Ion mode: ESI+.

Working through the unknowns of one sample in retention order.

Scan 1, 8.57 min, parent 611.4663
strong (>30%): 423.363 [C30H47O+] 424.367
medium (5-30%): 117.091 [C6H13O2+] 175.133 [C9H19O3+] 425.372 609.377
weak (<5%): 87.045 108.084 115.077 609.745
What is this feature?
Ion C39H63O5+, likely [M+H]+ of C39H62O5; structure open. Class: Prenol lipids.

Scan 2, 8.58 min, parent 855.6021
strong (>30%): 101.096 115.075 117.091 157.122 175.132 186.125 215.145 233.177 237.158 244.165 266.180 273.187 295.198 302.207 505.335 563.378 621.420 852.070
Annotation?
Low-mass fragments fit 157.122 C9H17O2+, 117.091 C6H13O2+, 115.075 C6H11O2+, 101.096 C6H13O+. No confident formula. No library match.

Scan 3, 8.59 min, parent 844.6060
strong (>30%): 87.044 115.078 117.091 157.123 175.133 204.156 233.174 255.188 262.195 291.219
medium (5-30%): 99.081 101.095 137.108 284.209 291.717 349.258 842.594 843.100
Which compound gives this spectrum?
Low-mass fragments fit 137.108 C8H13N2+, 117.091 C6H13O2+, 87.044 C4H7O2+. No confident formula. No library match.

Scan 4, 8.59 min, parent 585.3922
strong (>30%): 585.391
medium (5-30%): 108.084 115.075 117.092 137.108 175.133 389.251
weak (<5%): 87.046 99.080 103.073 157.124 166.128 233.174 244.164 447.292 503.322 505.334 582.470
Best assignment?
Low-mass fragments fit 137.108 C8H13N2+, 115.075 C6H11O2+, 99.080 C6H11O+. No confident formula. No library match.

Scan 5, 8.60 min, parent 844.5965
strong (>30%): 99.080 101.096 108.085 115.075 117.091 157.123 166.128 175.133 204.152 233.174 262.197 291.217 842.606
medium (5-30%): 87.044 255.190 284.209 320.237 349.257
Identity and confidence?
Low-mass fragments fit 117.091 C6H13O2+, 115.075 C6H11O2+, 101.096 C6H13O+, 99.080 C6H11O+, 87.044 C4H7O2+. No confident formula. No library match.

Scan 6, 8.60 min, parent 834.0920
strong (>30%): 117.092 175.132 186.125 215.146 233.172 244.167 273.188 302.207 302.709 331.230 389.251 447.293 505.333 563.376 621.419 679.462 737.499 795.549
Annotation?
No confident formula. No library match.

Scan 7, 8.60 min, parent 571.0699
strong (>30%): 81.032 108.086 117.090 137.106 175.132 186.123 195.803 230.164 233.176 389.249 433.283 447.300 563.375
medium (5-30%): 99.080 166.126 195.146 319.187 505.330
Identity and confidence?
Low-mass fragments fit 137.106 C8H13N2+. No confident formula. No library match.

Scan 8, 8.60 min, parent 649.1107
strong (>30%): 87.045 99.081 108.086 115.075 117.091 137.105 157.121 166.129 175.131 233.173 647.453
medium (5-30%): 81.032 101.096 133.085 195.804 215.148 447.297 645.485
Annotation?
Low-mass fragments fit 117.091 C6H13O2+, 101.096 C6H13O+. No confident formula. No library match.

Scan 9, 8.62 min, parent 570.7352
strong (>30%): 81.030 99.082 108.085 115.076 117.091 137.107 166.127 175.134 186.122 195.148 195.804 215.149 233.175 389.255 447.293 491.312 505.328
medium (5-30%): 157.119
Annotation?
Low-mass fragments fit 137.107 C8H13N2+, 117.091 C6H13O2+, 115.076 C6H11O2+. No confident formula. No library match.

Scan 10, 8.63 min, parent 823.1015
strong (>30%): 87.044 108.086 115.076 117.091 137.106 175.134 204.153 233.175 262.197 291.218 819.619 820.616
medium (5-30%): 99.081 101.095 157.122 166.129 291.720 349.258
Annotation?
Low-mass fragments fit 157.122 C9H17O2+, 117.091 C6H13O2+, 115.076 C6H11O2+, 99.081 C6H11O+, 87.044 C4H7O2+. No confident formula. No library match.

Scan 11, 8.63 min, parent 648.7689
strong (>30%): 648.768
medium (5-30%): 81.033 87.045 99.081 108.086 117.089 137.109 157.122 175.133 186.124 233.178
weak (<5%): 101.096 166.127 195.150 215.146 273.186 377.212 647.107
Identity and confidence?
Low-mass fragments fit 157.122 C9H17O2+, 101.096 C6H13O+. No confident formula. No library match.

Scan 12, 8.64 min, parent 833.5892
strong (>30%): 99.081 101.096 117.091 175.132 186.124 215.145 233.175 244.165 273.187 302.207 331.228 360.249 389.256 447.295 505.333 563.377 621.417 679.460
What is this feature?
Low-mass fragments fit 101.096 C6H13O+, 99.081 C6H11O+. No confident formula. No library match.

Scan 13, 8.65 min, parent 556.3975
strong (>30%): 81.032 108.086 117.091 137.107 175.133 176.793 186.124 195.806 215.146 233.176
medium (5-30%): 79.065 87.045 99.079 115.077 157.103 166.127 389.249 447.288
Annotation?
Low-mass fragments fit 137.107 C8H13N2+, 117.091 C6H13O2+. No confident formula. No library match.

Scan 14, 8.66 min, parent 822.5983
strong (>30%): 108.086 117.091 [C6H13O2+] 137.106 166.127 175.133 [C9H19O3+] 204.155 233.175 [C12H25O4+] 262.196 291.216 [C15H31O5+]
medium (5-30%): 87.044 [C4H7O2+] 99.080 [C6H11O+] 101.096 [C6H13O+] 115.076 [C6H11O2+] 157.122 [C9H17O2+] 159.139 195.149 320.238 [C23H30N+] 349.259
What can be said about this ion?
Tentative composition C47H85NO8P+.

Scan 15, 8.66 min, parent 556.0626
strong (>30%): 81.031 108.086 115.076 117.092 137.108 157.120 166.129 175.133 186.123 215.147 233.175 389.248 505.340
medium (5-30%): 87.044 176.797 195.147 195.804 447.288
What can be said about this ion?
Low-mass fragments fit 137.108 C8H13N2+, 87.044 C4H7O2+. No confident formula. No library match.

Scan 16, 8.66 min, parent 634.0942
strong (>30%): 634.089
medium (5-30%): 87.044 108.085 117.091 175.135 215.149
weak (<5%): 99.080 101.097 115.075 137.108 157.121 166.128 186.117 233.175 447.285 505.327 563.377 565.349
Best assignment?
Low-mass fragments fit 137.108 C8H13N2+, 117.091 C6H13O2+, 115.075 C6H11O2+, 101.097 C6H13O+, 87.044 C4H7O2+. No confident formula. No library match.

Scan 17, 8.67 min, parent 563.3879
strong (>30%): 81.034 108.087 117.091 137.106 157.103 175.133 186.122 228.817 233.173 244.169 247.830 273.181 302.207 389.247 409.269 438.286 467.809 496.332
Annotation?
Low-mass fragments fit 117.091 C6H13O2+, 81.034 C5H5O+. No confident formula. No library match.

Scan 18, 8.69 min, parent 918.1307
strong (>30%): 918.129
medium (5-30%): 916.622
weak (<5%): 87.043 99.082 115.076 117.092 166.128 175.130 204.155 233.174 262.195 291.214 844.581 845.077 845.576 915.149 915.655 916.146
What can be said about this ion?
Low-mass fragments fit 115.076 C6H11O2+, 87.043 C4H7O2+. No confident formula. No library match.

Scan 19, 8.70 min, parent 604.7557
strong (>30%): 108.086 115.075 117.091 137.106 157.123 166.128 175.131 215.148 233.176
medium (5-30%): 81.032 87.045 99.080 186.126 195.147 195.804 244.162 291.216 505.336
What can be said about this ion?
Low-mass fragments fit 117.091 C6H13O2+, 99.080 C6H11O+, 87.045 C4H7O2+. No confident formula. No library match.

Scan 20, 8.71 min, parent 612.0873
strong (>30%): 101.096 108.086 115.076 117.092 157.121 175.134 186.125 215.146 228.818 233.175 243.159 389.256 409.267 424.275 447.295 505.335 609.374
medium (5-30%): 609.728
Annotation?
Low-mass fragments fit 101.096 C6H13O+. No confident formula. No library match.

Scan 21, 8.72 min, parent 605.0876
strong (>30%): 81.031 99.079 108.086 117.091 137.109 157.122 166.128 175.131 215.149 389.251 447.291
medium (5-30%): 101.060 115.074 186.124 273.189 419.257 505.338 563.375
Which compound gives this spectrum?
Low-mass fragments fit 157.122 C9H17O2+, 117.091 C6H13O2+, 101.060 C5H9O2+. No confident formula. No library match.

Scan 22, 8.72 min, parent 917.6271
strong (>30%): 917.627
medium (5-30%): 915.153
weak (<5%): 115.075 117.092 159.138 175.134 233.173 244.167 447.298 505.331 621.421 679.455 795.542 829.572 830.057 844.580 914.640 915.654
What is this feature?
Low-mass fragments fit 159.138 C9H19O2+, 117.092 C6H13O2+. No confident formula. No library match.

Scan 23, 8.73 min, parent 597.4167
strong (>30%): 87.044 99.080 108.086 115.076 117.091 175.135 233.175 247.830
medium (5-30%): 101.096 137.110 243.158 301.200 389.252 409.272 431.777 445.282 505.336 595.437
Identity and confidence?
Low-mass fragments fit 117.091 C6H13O2+, 115.076 C6H11O2+, 87.044 C4H7O2+. No confident formula. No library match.

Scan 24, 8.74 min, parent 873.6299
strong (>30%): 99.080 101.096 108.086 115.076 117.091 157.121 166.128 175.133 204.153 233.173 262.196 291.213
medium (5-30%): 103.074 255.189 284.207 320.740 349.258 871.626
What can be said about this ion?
Low-mass fragments fit 117.091 C6H13O2+, 115.076 C6H11O2+, 101.096 C6H13O+, 99.080 C6H11O+. No confident formula. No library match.

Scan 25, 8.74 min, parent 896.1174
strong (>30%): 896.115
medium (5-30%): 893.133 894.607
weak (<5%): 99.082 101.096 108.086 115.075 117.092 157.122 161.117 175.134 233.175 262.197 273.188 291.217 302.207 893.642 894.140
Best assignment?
Low-mass fragments fit 161.117 C8H17O3+, 115.075 C6H11O2+, 101.096 C6H13O+. No confident formula. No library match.
